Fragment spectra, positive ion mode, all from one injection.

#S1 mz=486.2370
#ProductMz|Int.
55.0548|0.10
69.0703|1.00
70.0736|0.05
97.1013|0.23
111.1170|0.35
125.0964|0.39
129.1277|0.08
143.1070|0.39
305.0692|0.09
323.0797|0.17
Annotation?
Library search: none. Formula candidates: C22H37N3O7P+, score 0.23; C27H33N3NaO4+, score 0.10. Low-mass fragments fit 143.1070 C8H15O2+, 129.1277 C8H17O+, 125.0964 C8H13O+, 111.1170 C8H15+, 97.1013 C7H13+, 69.0703 C5H9+, 55.0548 C4H7+. RT = 3.6 min

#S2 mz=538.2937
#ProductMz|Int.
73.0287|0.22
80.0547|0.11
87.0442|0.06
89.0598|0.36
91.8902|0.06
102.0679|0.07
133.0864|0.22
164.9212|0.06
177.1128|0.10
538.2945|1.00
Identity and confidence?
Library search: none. No confident formula. Low-mass fragments fit 133.0864 C6H13O3+, 89.0598 C4H9O2+, 87.0442 C4H7O2+, 73.0287 C3H5O2+. RT = 4.1 min

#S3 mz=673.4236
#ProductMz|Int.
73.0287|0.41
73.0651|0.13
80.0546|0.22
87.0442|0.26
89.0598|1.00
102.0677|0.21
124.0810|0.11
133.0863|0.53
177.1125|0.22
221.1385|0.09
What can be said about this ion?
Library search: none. No confident formula. Low-mass fragments fit 133.0863 C6H13O3+, 89.0598 C4H9O2+, 87.0442 C4H7O2+, 73.0651 C4H9O+, 73.0287 C3H5O2+. RT = 4.1 min

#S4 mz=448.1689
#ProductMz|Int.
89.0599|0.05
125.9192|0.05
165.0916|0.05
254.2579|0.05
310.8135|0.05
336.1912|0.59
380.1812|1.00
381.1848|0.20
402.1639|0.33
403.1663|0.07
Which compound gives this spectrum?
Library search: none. No confident formula. Mass differences fit CH2O2 to 402.1639. Low-mass fragments fit 165.0916 C10H13O2+. RT = 5.8 min

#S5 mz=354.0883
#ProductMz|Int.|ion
106.0652|0.04|C7H8N+
119.0606|1.00|C7H7N2+ (*c1nc2ccccc2[nH]1)
120.0639|0.07|
204.0634|0.05|C9H9F3NO+ (*Cc1nccc(OCC(F)(F)F)c1C)
205.0715|0.04|
236.0352|0.75|
237.0388|0.06|
321.1083|0.24|C16H14F3N3O+•
322.1118|0.04|
354.0883|0.93|C16H15F3N3OS+ (precursor)
Best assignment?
Likely Cc1c(OCC(F)(F)F)ccnc1CSc1nc2ccccc2[nH]1 (C16H14F3N3OS, [M+H]+). Likely class: Benzimidazoles. RT = 3.4 min.
Chance of each structure for C16H14F3N3OS [M+H]+: Cc1c(OCC(F)(F)F)ccnc1CSc1nc2ccccc2[nH]1, p=82% | something else, p=18%

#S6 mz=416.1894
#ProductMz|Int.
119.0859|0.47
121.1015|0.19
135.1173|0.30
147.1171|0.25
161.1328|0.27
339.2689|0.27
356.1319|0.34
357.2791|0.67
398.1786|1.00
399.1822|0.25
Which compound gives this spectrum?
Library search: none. No confident formula. Mass differences fit H2O to 398.1786. Low-mass fragments fit 161.1328 C12H17+, 147.1171 C11H15+, 135.1173 C10H15+, 121.1015 C9H13+, 119.0859 C9H11+. RT = 5.9 min

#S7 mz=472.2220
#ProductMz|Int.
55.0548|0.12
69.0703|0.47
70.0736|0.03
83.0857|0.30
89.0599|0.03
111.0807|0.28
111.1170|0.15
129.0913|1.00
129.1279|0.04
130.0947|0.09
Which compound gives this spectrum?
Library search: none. Formula candidates: C19H38NO10S+, score 0.08. Low-mass fragments fit 129.0913 C7H13O2+, 111.1170 C8H15+, 111.0807 C7H11O+, 83.0857 C6H11+, 69.0703 C5H9+, 55.0548 C4H7+. RT = 3.5 min

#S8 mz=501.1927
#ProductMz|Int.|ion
107.0858|0.16|C8H11+
121.0649|0.26|C8H9O+
171.1172|0.19|C13H15+
205.0668|0.29|
265.1591|0.24|C19H21O+
275.1432|0.31|C20H19O+
293.1541|0.39|
313.1599|0.20|
382.1839|1.00|
485.2105|0.30|
Which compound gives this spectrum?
Composition C25H32F3O5S+; not identified further. Likely class: Steroids and steroid derivatives. RT = 5.2 min

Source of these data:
Species: Homo sapiens
MS platform: Q Exactive
Preparation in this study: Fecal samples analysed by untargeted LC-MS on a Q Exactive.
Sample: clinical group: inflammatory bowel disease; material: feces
Dataset: IBD Stool Samples Metabolomics
Tags: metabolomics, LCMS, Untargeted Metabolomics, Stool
